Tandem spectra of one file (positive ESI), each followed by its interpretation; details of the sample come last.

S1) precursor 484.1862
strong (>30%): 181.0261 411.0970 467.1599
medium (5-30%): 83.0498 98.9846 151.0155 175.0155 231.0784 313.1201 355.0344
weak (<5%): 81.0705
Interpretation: Candidate ion formulas, none certain: C19H36NO9P2+ 0.12. By mass alone: 83.0498 C5H7O+. Eluted at 455 s.

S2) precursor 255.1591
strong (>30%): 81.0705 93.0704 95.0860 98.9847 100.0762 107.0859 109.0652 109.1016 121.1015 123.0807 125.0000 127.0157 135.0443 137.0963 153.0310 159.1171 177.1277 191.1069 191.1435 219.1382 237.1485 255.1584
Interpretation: Ion C14H23O4+, likely [M+H]+ of C14H22O4; structure open. Eluted at 402 s.
Peak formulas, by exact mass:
- 255.1584 C14H23O4+ precursor
- 237.1485 C14H21O3+ (loss of H2O)
- 219.1382 C14H19O2+ (loss of 2 H2O)
- 191.1435 C13H19O+ (loss of CH2O2 + H2O)
- 191.1069 C12H15O2+ (loss of C2H8O2)
- 177.1277 C12H17O+ (loss of C2H6O3)
- 159.1171 C12H15+ (loss of C2H8O4)
- 137.0963 C9H13O+ (loss of C5H10O3)
- 135.0443 C8H7O2+ (loss of C6H16O2)
- 109.1016 C8H13+ (loss of C6H10O4)
- 109.0652 C7H9O+ (loss of C7H14O3)
- 107.0859 C8H11+ (loss of C6H12O4)
- 95.0860 C7H11+ (loss of C7H12O4)
- 93.0704 C7H9+ (loss of C7H14O4)
- 81.0705 C6H9+ (loss of C8H14O4)

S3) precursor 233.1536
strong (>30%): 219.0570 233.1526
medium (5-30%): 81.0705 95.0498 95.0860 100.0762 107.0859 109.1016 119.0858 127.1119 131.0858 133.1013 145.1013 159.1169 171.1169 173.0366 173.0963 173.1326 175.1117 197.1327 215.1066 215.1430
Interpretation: The ion is C15H21O2+. Eluted at 420 s.

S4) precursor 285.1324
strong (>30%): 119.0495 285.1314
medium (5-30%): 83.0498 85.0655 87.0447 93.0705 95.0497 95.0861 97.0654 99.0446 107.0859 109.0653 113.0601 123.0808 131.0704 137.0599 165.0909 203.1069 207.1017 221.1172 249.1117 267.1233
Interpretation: Candidate ion formulas, none certain: C14H21O6+ 0.79. The first would be C14H20O6 as [M+H]+. If C14H21O6+: assigned ions: 267.1233 C14H19O5+, 221.1172 C13H17O3+, 207.1017 C12H15O3+, 203.1069 C13H15O2+, 165.0909 C10H13O2+, 137.0599 C8H9O2+, 131.0704 C6H11O3+, 119.0495 C8H7O+, 113.0601 C6H9O2+, 109.0653 C7H9O+, 107.0859 C8H11+, 99.0446 C5H7O2+, 97.0654 C6H9O+, 95.0861 C7H11+, 95.0497 C6H7O+, 93.0705 C7H9+, 87.0447 C4H7O2+, 85.0655 C5H9O+, 83.0498 C5H7O+. Mass differences fit 2 H2O to 249.1117. Eluted at 296 s.

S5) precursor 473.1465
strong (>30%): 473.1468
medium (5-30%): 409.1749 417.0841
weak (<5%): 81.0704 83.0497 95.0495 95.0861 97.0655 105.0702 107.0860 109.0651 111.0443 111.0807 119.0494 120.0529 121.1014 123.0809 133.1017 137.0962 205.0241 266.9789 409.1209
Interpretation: Mass differences fit C4H8 to 417.0841. By mass alone: 133.1017 C10H13+, 111.0807 C7H11O+, 111.0443 C6H7O2+, 109.0651 C7H9O+, 107.0860 C8H11+, 97.0655 C6H9O+, 95.0861 C7H11+, 83.0497 C5H7O+, 81.0704 C6H9+. Eluted at 471 s.

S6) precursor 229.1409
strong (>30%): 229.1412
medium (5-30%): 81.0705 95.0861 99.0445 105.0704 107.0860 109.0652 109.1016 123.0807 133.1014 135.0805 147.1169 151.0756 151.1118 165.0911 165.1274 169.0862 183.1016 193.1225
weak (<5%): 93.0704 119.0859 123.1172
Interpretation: Tentatively Triethylene glycol monobutyl ether, CCCCOCCOCCOCCO or a related isomer (C10H22O4, [M+Na]+). Likely class: Organooxygen compounds. Another ion of the same compound would help confirm this. Eluted at 310 s.
Peak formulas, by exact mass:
- 229.1412 C10H22NaO4+ precursor
- 151.1118 C10H15O+ (loss of H7NaO3)
- 133.1014 C10H13+ (loss of H9NaO4)
- 123.1172 C9H15+ (loss of CH7NaO4)
- 119.0859 C9H11+ (loss of CH11NaO4)
- 109.1016 C8H13+ (loss of C2H9NaO4)
- 109.0652 C7H9O+ (loss of C3H13NaO3)
- 107.0860 C8H11+ (loss of C2H11NaO4)
- 105.0704 C8H9+ (loss of C2H13NaO4)
- 99.0445 C5H7O2+ (loss of C5H15NaO2)
- 95.0861 C7H11+ (loss of C3H11NaO4)
- 93.0704 C7H9+ (loss of C3H13NaO4)
- 81.0705 C6H9+ (loss of C4H13NaO4)

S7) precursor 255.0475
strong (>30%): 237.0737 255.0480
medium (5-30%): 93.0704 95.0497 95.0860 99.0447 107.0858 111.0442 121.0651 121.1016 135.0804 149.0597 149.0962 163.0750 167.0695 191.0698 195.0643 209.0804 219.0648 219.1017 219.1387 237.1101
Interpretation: By mass alone: 111.0442 C6H7O2+, 99.0447 C5H7O2+, 95.0497 C6H7O+. Eluted at 72 s.

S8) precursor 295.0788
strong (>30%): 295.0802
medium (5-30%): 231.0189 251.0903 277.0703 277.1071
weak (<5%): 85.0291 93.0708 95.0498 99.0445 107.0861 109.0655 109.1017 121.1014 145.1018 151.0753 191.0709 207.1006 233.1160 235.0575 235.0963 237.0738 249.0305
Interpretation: Ion C12H16NaO7+, likely [M+Na]+ of C12H16O7; structure open. Eluted at 74 s.
Peak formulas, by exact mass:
- 295.0802 C12H16NaO7+ precursor
- 251.0903 C11H16NaO5+ (loss of CO2)
- 237.0738 C10H14NaO5+ (loss of C2H2O2)
- 235.0575 C10H12NaO5+ (loss of C2H4O2)
- 207.1006 C10H16NaO3+ (loss of C2O4)
- 191.0709 C11H11O3+ (loss of CH5NaO4)
- 151.0753 C9H11O2+ (loss of C3H5NaO5)
- 109.1017 C8H13+ (loss of C4H3NaO7)
- 109.0655 C7H9O+ (loss of C5H7NaO6)
- 107.0861 C8H11+ (loss of C4H5NaO7)
- 99.0445 C5H7O2+ (loss of C7H9NaO5)
- 95.0498 C6H7O+
- 93.0708 C7H9+
- 85.0291 C4H5O2+

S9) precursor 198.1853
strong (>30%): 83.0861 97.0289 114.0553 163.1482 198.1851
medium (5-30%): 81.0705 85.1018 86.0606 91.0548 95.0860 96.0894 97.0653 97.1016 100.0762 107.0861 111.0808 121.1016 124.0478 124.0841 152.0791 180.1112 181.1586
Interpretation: The ion is C12H24NO+. Another ion of the same compound would help confirm this. Eluted at 403 s.
Peak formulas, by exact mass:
- 198.1851 C12H24NO+ precursor
- 181.1586 C12H21O+ (loss of NH3)
- 163.1482 C12H19+ (loss of H2O + NH3)
- 111.0808 C7H11O+ (loss of C5H13N)
- 107.0861 C8H11+ (loss of C4H13NO)
- 100.0762 C5H10NO+ (loss of C7H14)
- 97.1016 C7H13+ (loss of C5H11NO)
- 97.0653 C6H9O+ (loss of C6H15N)
- 95.0860 C7H11+ (loss of C5H13NO)
- 91.0548 C7H7+ (loss of C5H17NO)
- 86.0606 C4H8NO+ (loss of C8H16)
- 85.1018 C6H13+ (loss of C6H11NO)
- 83.0861 C6H11+ (loss of C6H13NO)
- 81.0705 C6H9+ (loss of C6H15NO)

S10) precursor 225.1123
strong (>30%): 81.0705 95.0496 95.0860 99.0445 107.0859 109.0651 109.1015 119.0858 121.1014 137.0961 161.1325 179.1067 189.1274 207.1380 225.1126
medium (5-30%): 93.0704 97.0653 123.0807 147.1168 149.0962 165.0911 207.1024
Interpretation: The ion is C12H17O4+. This scan alone may not settle the call. Eluted at 392 s.
Peak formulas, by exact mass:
- 225.1126 C12H17O4+ precursor
- 207.1024 C12H15O3+ (loss of H2O)
- 179.1067 C11H15O2+ (loss of CH2O2)
- 165.0911 C10H13O2+ (loss of C2H4O2)
- 149.0962 C10H13O+ (loss of C2H4O3)
- 147.1168 C11H15+ (loss of CH2O4)
- 137.0961 C9H13O+ (loss of C3H4O3)
- 119.0858 C9H11+ (loss of C3H6O4)
- 109.1015 C8H13+ (loss of C4H4O4)
- 109.0651 C7H9O+ (loss of C5H8O3)
- 107.0859 C8H11+ (loss of C4H6O4)
- 99.0445 C5H7O2+ (loss of C7H10O2)
- 97.0653 C6H9O+ (loss of C6H8O3)
- 95.0860 C7H11+ (loss of C5H6O4)
- 95.0496 C6H7O+ (loss of C6H10O3)
- 93.0704 C7H9+ (loss of C5H8O4)
- 81.0705 C6H9+ (loss of C6H8O4)

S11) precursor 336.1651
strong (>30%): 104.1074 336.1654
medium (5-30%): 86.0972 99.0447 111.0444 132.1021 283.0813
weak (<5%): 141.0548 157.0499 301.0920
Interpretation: Candidate ion formulas, none certain: C14H26NO8+ 0.86. If C14H26NO8+: peaks explained: 157.0499 C7H9O4+, 141.0548 C7H9O3+, 111.0444 C6H7O2+, 99.0447 C5H7O2+. Eluted at 53 s.

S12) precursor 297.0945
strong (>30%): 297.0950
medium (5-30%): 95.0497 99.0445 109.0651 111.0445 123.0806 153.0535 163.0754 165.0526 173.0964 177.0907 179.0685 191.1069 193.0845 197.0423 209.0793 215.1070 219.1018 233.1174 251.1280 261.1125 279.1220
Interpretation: Ion C12H18NaO7+, likely [M+Na]+ of C12H18O7; structure open. Eluted at 258 s.
Peak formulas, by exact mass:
- 297.0950 C12H18NaO7+ precursor
- 209.0793 C9H14NaO4+ (loss of C3H4O3)
- 197.0423 C7H10NaO5+ (loss of C5H8O2)
- 193.0845 C9H14NaO3+ (loss of C3H4O4)
- 179.0685 C8H12NaO3+ (loss of C4H6O4)
- 177.0907 C11H13O2+ (loss of CH5NaO5)
- 165.0526 C7H10NaO3+ (loss of C5H8O4)
- 163.0754 C10H11O2+ (loss of C2H7NaO5)
- 153.0535 C6H10NaO3+ (loss of C6H8O4)
- 111.0445 C6H7O2+ (loss of C6H11NaO5)
- 109.0651 C7H9O+ (loss of C5H9NaO6)
- 99.0445 C5H7O2+ (loss of C7H11NaO5)
- 95.0497 C6H7O+

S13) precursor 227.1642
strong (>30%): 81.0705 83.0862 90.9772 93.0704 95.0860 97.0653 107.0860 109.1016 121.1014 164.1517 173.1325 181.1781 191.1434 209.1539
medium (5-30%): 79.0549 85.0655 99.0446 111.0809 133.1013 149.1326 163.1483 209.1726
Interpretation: The ion is C13H23O3+. Eluted at 442 s.
Peak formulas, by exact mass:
- 209.1539 C13H21O2+ (loss of H2O)
- 191.1434 C13H19O+ (loss of 2 H2O)
- 173.1325 C13H17+ (loss of 3 H2O)
- 163.1483 C12H19+ (loss of CH2O2 + H2O)
- 149.1326 C11H17+ (loss of C2H6O3)
- 133.1013 C10H13+ (loss of C3H10O3)
- 111.0809 C7H11O+ (loss of C6H12O2)
- 109.1016 C8H13+ (loss of C5H10O3)
- 107.0860 C8H11+ (loss of C5H12O3)
- 99.0446 C5H7O2+ (loss of C8H16O)
- 97.0653 C6H9O+ (loss of C7H14O2)
- 95.0860 C7H11+ (loss of C6H12O3)
- 93.0704 C7H9+ (loss of C6H14O3)
- 85.0655 C5H9O+ (loss of C8H14O2)
- 83.0862 C6H11+ (loss of C7H12O3)
- 81.0705 C6H9+ (loss of C7H14O3)
- 79.0549 C6H7+ (loss of C7H16O3)

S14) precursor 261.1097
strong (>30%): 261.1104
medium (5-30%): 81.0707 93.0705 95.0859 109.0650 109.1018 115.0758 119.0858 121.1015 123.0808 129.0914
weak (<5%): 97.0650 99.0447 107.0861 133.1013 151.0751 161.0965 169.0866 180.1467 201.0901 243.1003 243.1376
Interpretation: Ion formula probably C13H18NaO4+. Eluted at 426 s.
Peak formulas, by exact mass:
- 261.1104 C13H18NaO4+ precursor
- 243.1003 C13H16NaO3+ (loss of H2O)
- 201.0901 C11H14NaO2+ (loss of C2H4O2)
- 169.0866 C9H13O3+ (loss of C4H5NaO)
- 161.0965 C11H13O+ (loss of C2H5NaO3)
- 151.0751 C9H11O2+ (loss of C4H7NaO2)
- 133.1013 C10H13+ (loss of C3H5NaO4)
- 129.0914 C7H13O2+ (loss of C6H5NaO2)
- 119.0858 C9H11+ (loss of C4H7NaO4)
- 115.0758 C6H11O2+ (loss of C7H7NaO2)
- 109.1018 C8H13+ (loss of C5H5NaO4)
- 109.0650 C7H9O+ (loss of C6H9NaO3)
- 107.0861 C8H11+ (loss of C5H7NaO4)
- 99.0447 C5H7O2+ (loss of C8H11NaO2)
- 97.0650 C6H9O+ (loss of C7H9NaO3)
- 95.0859 C7H11+ (loss of C6H7NaO4)
- 93.0705 C7H9+ (loss of C6H9NaO4)
- 81.0707 C6H9+ (loss of C7H9NaO4)

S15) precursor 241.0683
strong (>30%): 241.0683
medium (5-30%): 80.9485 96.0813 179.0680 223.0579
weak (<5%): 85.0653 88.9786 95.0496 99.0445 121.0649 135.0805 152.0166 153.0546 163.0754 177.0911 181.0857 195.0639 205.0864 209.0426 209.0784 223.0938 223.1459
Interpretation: Ion C9H14NaO6+, likely [M+Na]+ of C9H14O6; structure open. Eluted at 41 s.

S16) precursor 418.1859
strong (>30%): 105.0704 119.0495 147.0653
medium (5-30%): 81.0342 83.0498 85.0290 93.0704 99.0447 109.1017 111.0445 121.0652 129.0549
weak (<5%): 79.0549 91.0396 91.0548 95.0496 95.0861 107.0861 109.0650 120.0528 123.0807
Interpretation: Ion formula probably C22H28NO7+. Eluted at 466 s.
Peak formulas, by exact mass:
- 147.0653 C6H11O4+
- 129.0549 C6H9O3+
- 121.0652 C8H9O+
- 119.0495 C8H7O+
- 111.0445 C6H7O2+
- 109.1017 C8H13+
- 109.0650 C7H9O+
- 107.0861 C8H11+
- 105.0704 C8H9+
- 99.0447 C5H7O2+
- 95.0861 C7H11+
- 95.0496 C6H7O+
- 93.0704 C7H9+
- 91.0548 C7H7+
- 91.0396 C3H7O3+
- 85.0290 C4H5O2+
- 83.0498 C5H7O+
- 81.0342 C5H5O+
- 79.0549 C6H7+

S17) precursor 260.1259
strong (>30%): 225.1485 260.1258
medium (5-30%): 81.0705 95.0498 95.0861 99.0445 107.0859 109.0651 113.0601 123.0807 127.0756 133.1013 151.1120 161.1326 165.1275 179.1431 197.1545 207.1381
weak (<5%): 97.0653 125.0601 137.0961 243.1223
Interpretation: Ion C13H19NNaO3+, likely [M+Na]+ of C13H19NO3; structure open. Another ion of the same compound would help confirm this. Eluted at 386 s.
Peak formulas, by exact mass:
- 260.1258 C13H19NNaO3+ precursor
- 207.1381 C13H19O2+ (loss of NNaO)
- 179.1431 C12H19O+ (loss of CNNaO2)
- 165.1275 C11H17O+ (loss of C2H2NNaO2)
- 161.1326 C12H17+ (loss of CH2NNaO3)
- 151.1120 C10H15O+ (loss of C3H4NNaO2)
- 137.0961 C9H13O+ (loss of C4H6NNaO2)
- 133.1013 C10H13+ (loss of C3H6NNaO3)
- 127.0756 C7H11O2+ (loss of C6H8NNaO)
- 125.0601 C7H9O2+ (loss of C6H10NNaO)
- 113.0601 C6H9O2+ (loss of C7H10NNaO)
- 109.0651 C7H9O+ (loss of C6H10NNaO2)
- 107.0859 C8H11+ (loss of C5H8NNaO3)
- 99.0445 C5H7O2+ (loss of C8H12NNaO)
- 97.0653 C6H9O+ (loss of C7H10NNaO2)
- 95.0861 C7H11+ (loss of C6H8NNaO3)
- 95.0498 C6H7O+ (loss of C7H12NNaO2)
- 81.0705 C6H9+ (loss of C7H10NNaO3)

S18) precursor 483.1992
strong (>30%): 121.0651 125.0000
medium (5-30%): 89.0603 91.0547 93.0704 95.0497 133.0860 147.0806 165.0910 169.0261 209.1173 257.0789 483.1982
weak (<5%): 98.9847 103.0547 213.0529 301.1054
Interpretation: Candidate ion formulas, none certain: C20H36O11P+ 0.48; C25H32NaO8+ 0.10. By mass alone: 147.0806 C10H11O+, 133.0860 C6H13O3+, 121.0651 C8H9O+, 95.0497 C6H7O+, 93.0704 C7H9+, 91.0547 C7H7+, 89.0603 C4H9O2+. Eluted at 335 s.

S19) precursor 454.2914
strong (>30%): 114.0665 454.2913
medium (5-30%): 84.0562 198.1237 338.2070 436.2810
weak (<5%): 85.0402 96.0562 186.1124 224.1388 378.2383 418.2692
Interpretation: Ion C23H40N3O6+, likely [M+H]+ of C23H39N3O6; structure open. Eluted at 377 s.
Peak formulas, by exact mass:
- 454.2913 C23H40N3O6+ precursor
- 436.2810 C23H38N3O5+ (loss of H2O)
- 198.1237 C9H16N3O2+
- 186.1124 C9H16NO3+
- 114.0665 C4H8N3O+
- 96.0562 C4H6N3+
- 85.0402 C3H5N2O+
- 84.0562 C3H6N3+

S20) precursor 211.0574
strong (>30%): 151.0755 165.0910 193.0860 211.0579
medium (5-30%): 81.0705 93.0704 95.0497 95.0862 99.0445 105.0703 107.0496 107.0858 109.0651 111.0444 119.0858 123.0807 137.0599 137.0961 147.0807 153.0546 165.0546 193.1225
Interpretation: By mass alone: 111.0444 C6H7O2+, 109.0651 C7H9O+, 99.0445 C5H7O2+, 95.0497 C6H7O+, 81.0705 C6H9+. Eluted at 96 s.

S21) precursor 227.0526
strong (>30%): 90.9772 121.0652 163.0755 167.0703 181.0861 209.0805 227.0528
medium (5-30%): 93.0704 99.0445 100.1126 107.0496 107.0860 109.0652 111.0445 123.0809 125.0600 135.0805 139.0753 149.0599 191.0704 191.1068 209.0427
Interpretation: The ion is C8H12NaO6+. Another ion of the same compound would help confirm this. Eluted at 48 s.

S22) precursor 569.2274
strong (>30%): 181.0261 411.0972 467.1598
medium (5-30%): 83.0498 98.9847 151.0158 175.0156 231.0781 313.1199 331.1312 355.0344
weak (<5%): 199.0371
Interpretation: Candidate ion formulas, none certain: C24H43O11P2+ 0.26. By mass alone: 83.0498 C5H7O+. Eluted at 449 s.

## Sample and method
Study organism: Lingulodinium
MS platform: Q Exactive
Preparation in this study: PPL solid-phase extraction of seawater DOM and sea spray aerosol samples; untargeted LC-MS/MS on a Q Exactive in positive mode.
Setting: coastal pier, red tide bloom
Method: positive mode
Material: sea spray aerosol (PPL extracted)
Dataset: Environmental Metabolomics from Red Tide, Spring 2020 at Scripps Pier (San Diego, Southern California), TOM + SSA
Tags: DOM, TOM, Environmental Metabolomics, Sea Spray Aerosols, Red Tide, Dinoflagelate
